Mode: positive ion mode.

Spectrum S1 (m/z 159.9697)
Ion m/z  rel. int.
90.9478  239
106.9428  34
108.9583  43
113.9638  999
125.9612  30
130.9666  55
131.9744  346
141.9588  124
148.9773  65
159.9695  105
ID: Likely inorganic or metal-containing ion. RT = 189 s

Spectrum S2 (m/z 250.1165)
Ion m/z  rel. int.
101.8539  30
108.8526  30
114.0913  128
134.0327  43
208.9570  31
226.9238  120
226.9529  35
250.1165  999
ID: Composition C10H17N3NaO3+; not identified further. This ion alone may not settle the call. RT = 190 s

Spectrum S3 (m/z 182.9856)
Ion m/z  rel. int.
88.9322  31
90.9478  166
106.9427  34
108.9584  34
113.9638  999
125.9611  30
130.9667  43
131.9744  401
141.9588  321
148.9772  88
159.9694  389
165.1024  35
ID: Probably not a sample metabolite as such: iron adduct ion, FeC5H7N2O2+. RT = 201 s

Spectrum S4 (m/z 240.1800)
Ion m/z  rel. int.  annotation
89.0598  377  C4H9O2+
99.0442  34
107.0696  43  C4H11O3+ (piece *OCCOCCO)
133.0862  230
152.0706  39
177.1123  55  C8H17O4+ (C2H9NO lost)
180.1219  39
181.1417  36
195.1226  999  C8H19O5+ (C2H7N lost)
212.0914  62
222.1311  72
ID: Likely 3,6,9,12-Tetraoxatetradecan-1-ol, CCOCCOCCOCCOCCO (C10H22O5, [M+NH4]+). Class: Organooxygen compounds. RT = 210 s.
Candidates for C10H22O5 [M+NH4]+, with the chance of each: 3,6,9,12-Tetraoxatetradecan-1-ol, CCOCCOCCOCCOCCO (0.71); something else (0.29)

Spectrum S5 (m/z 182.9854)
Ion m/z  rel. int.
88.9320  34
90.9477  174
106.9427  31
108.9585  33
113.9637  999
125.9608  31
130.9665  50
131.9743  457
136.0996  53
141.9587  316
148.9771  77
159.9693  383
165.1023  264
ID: Probably not a sample metabolite as such: iron adduct ion, FeC5H7N2O2+. RT = 222 s

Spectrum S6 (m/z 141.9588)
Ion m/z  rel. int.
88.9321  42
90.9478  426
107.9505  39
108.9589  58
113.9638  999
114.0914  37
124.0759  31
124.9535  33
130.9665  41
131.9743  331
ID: Likely inorganic or metal-containing ion. RT = 228 s

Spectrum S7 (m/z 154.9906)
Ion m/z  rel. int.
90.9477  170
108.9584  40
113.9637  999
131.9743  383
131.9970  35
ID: Likely inorganic or metal-containing ion. RT = 229 s

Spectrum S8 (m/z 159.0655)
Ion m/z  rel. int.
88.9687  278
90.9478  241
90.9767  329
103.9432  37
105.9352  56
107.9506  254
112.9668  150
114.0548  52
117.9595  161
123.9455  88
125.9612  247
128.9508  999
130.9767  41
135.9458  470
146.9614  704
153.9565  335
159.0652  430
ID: Likely inorganic or metal-containing ion. RT = 235 s

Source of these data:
Organism or sample type: Serratia plymuthica
Instrument: Q-Exactive
Preparation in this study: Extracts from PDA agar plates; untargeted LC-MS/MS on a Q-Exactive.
Medium: PDA agar
Treatment: monoculture
Project: Fusarium - Serratia Interaction
